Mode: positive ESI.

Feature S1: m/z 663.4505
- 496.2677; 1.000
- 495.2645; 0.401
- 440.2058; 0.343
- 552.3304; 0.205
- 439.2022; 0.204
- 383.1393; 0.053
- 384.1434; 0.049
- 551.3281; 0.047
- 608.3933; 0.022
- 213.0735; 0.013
Tentatively Tris(2,4-di-tert-butylphenyl)phosphate, CC(C)(C)c1ccc(OP(=O)(Oc2ccc(C(C)(C)C)cc2C(C)(C)C)Oc2ccc(C(C)(C)C)cc2C(C)(C)C)c(C(C)(C)C)c1 (C42H63O4P, [M+H]+). Much of the strong signal is not assigned to this ion. Retention time: 59.3 min.

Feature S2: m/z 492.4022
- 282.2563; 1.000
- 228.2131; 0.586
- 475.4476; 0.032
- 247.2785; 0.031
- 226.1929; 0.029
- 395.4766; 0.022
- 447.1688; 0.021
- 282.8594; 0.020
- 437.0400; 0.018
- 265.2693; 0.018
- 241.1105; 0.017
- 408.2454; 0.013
Tentative composition C30H54NO4+. A better scan would help confirm this. Retention time: 59.3 min.

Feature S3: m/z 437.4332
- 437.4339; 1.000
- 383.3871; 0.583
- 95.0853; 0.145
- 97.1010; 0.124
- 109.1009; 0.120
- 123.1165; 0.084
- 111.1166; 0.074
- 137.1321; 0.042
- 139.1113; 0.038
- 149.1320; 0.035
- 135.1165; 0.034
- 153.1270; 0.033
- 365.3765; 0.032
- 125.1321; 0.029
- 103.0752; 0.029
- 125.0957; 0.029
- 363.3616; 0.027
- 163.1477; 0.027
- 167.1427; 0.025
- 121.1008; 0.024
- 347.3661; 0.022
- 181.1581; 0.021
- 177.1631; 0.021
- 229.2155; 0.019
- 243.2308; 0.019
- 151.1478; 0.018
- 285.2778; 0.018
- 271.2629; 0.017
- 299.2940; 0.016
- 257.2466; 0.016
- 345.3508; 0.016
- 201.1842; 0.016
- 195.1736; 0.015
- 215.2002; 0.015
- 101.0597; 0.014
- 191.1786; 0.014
Tentative composition C29H57O2+. This ion alone may not settle the call. Retention time: 59.4 min.
Peak formulas, by exact mass: 95.0853 C7H11+; 97.1010 C7H13+; 103.0752 C5H11O2+; 109.1009 C8H13+; 111.1166 C8H15+; 121.1008 C9H13+; 123.1165 C9H15+; 125.0957 C8H13O+; 125.1321 C9H17+; 135.1165 C10H15+; 137.1321 C10H17+; 139.1113 C9H15O+; 149.1320 C11H17+; 153.1270 C10H17O+; 163.1477 C12H19+; 167.1427 C11H19O+; 363.3616 C25H47O+; 365.3765 C25H49O+; 383.3871 C25H51O2+; 437.4339 precursor

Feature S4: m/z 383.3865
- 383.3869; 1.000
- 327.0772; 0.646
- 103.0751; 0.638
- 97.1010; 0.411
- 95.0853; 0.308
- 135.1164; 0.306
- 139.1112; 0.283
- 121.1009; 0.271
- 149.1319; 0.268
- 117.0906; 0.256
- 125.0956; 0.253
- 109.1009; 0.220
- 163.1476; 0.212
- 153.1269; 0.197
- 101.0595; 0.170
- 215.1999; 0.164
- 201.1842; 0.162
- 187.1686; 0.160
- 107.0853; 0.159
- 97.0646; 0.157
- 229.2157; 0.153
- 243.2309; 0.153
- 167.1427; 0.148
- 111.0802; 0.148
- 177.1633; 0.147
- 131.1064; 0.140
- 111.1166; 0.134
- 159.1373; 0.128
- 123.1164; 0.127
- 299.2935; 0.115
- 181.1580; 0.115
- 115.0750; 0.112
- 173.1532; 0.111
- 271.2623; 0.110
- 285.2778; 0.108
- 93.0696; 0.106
C25H51O2+; most likely C25H50O2 as [M+H]+. No structure assigned. Class: Fatty Acyls. Retention time: 59.4 min.
Peak formulas, by exact mass: 93.0696 C7H9+; 95.0853 C7H11+; 97.0646 C6H9O+; 97.1010 C7H13+; 101.0595 C5H9O2+; 103.0751 C5H11O2+; 107.0853 C8H11+; 109.1009 C8H13+; 111.0802 C7H11O+; 111.1166 C8H15+; 115.0750 C6H11O2+; 117.0906 C6H13O2+; 121.1009 C9H13+; 123.1164 C9H15+; 125.0956 C8H13O+; 131.1064 C7H15O2+; 135.1164 C10H15+; 139.1112 C9H15O+; 149.1319 C11H17+; 153.1269 C10H17O+; 159.1373 C9H19O2+; 163.1476 C12H19+; 167.1427 C11H19O+; 173.1532 C10H21O2+; 177.1633 C13H21+; 181.1580 C12H21O+; 187.1686 C11H23O2+; 201.1842 C12H25O2+; 215.1999 C13H27O2+; 229.2157 C14H29O2+; 243.2309 C15H31O2+; 271.2623 C17H35O2+; 285.2778 C18H37O2+; 299.2935 C19H39O2+; 383.3869 precursor
Structure candidates for C25H50O2 [M+H]+, most likely first: Methyl tetracosanoate, CCCCCCCCCCCCCCCCCCCCCCCC(=O)OC: 38%; other: 62%

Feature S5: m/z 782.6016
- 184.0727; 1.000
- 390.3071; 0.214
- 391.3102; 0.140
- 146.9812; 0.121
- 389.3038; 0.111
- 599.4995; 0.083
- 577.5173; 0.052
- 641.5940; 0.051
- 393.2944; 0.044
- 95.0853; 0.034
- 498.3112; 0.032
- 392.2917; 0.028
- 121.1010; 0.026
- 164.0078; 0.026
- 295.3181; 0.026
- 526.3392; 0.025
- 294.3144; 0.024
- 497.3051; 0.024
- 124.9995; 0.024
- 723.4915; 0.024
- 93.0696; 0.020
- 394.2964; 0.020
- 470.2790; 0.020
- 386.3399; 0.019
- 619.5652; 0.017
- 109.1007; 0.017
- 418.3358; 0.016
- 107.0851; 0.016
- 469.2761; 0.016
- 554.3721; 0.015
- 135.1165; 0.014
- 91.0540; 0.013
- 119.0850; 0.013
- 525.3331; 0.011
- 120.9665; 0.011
Tentative composition C45H85NO7P+. A better scan would help confirm this. Retention time: 59.4 min.
Peak formulas, by exact mass: 184.0727 C5H15NO4P+; 389.3038 C25H41O3+; 577.5173 C37H69O4+; 599.4995 C39H67O4+

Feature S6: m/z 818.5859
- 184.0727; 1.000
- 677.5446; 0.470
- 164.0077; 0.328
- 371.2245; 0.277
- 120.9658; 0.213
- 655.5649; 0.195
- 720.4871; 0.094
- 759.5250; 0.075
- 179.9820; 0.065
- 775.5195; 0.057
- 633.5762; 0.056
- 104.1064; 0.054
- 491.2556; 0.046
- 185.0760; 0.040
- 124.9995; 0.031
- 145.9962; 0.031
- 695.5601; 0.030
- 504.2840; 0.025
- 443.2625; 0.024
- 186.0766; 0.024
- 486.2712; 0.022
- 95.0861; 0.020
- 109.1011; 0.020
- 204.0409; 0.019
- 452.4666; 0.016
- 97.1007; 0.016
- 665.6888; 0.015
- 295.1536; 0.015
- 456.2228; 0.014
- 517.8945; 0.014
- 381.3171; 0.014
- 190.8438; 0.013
A weak lead: PC 36:2;O2, C44H85NO10P, [M]+. Retention time: 59.5 min.
Peak formulas, by exact mass: 104.1064 C5H14NO+; 184.0727 C5H15NO4P+; 371.2245 C26H29NO+•; 655.5649 C43H75O4+; 677.5446 C38H78O7P+

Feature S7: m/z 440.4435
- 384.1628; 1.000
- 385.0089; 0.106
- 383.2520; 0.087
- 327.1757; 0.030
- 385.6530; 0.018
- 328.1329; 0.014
Tentative composition C28H58NO2+. A better scan would help confirm this. Much of the strong signal is not assigned to this ion. Retention time: 59.5 min.

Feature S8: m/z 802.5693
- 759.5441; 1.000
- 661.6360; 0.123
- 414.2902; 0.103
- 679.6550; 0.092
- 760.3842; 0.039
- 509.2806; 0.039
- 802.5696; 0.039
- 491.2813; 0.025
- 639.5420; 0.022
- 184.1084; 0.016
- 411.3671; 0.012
Tentative composition C45H82NNaO7P+. A better scan would help confirm this. Much of the strong signal is not assigned to this ion. Retention time: 59.6 min.

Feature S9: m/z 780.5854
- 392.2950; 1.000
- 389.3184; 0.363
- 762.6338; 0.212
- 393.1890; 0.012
Tentative composition C45H83NO7P+. Retention time: 59.6 min.
Peak formulas, by exact mass: 392.2950 C27H38NO+

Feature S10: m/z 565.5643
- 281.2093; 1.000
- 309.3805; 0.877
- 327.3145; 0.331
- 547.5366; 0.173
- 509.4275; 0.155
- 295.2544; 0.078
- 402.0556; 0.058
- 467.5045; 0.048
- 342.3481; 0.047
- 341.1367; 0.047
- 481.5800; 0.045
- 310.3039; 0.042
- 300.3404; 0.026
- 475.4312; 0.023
The ion is C36H73N2O2+. A better scan would help confirm this. Much of the strong signal is not assigned to this ion. Retention time: 59.7 min.

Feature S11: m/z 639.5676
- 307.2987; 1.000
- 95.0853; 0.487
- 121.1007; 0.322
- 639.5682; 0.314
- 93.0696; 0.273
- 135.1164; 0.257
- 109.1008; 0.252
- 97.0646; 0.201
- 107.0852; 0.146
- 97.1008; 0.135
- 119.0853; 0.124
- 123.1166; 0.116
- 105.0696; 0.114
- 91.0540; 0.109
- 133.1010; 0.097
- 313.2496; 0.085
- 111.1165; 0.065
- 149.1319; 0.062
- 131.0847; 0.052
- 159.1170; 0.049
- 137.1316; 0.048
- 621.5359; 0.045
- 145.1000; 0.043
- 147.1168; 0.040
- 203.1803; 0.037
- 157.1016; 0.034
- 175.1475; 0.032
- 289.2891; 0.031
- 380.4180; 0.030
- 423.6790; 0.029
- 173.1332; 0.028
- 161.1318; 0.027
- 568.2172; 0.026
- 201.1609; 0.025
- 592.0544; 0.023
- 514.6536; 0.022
Tentative composition C43H75O3+. Retention time: 59.8 min.
Peak formulas, by exact mass: 91.0540 C7H7+; 93.0696 C7H9+; 95.0853 C7H11+; 97.0646 C6H9O+; 97.1008 C7H13+; 105.0696 C8H9+; 107.0852 C8H11+; 109.1008 C8H13+; 111.1165 C8H15+; 119.0853 C9H11+; 121.1007 C9H13+; 123.1166 C9H15+; 131.0847 C10H11+; 133.1010 C10H13+; 135.1164 C10H15+; 137.1316 C10H17+; 145.1000 C11H13+; 147.1168 C11H15+; 149.1319 C11H17+; 159.1170 C12H15+; 307.2987 C21H39O+; 639.5682 precursor

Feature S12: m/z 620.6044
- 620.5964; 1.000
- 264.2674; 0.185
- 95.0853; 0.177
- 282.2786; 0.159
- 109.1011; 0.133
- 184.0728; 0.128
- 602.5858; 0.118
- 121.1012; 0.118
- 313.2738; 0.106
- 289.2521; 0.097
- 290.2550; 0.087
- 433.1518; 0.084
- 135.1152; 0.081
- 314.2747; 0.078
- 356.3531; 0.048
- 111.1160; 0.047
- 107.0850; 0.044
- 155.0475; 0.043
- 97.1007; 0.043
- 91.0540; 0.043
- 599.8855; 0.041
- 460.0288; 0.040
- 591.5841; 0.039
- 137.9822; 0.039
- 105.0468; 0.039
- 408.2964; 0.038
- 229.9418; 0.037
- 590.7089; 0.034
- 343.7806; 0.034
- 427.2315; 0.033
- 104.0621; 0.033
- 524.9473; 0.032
By mass alone: 121.1012 C9H13+, 111.1160 C8H15+, 109.1011 C8H13+, 107.0850 C8H11+, 97.1007 C7H13+, 95.0853 C7H11+, 91.0540 C7H7+. Commonly read as 91.0540 (benzyl or tropylium), though other structures fit. No confident formula. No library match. Retention time: 59.8 min.

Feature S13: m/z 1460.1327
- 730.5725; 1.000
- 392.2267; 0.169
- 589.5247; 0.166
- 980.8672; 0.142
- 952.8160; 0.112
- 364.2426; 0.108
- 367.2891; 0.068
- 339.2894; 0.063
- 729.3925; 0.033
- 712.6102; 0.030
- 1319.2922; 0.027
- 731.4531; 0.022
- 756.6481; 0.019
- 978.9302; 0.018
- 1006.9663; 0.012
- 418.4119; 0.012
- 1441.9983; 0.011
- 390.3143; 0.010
Tentative composition C82H161N2O14P2+. This ion alone may not settle the call. Much of the strong signal is not assigned to this ion. Retention time: 59.9 min.

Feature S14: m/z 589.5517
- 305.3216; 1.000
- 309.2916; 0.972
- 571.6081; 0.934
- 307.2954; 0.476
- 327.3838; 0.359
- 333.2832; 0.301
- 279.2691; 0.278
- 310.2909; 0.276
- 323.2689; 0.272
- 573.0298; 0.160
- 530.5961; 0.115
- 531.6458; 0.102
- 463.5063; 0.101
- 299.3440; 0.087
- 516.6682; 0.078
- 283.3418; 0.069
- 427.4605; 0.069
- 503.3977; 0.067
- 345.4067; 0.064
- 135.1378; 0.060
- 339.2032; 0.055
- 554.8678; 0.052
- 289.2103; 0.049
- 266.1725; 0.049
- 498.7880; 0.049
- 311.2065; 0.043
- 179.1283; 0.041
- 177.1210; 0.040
The ion is C39H73O3+. A better scan would help confirm this. Retention time: 59.9 min.

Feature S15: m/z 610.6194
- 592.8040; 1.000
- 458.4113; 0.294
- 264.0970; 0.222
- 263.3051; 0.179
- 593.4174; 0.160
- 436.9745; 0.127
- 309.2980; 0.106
Likely siloxane background ion. A better scan would help confirm this. Retention time: 60.0 min.

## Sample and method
Organism: Mus musculus
Acquired on: LTQ Orbitrap Velos
Treatment: West Nile virus E218A mutant
Material: brain cortex
Time: 1 days
Extract: MPLEx chloroform/methanol, lipid phase
Strain: C57BL/6J
Method: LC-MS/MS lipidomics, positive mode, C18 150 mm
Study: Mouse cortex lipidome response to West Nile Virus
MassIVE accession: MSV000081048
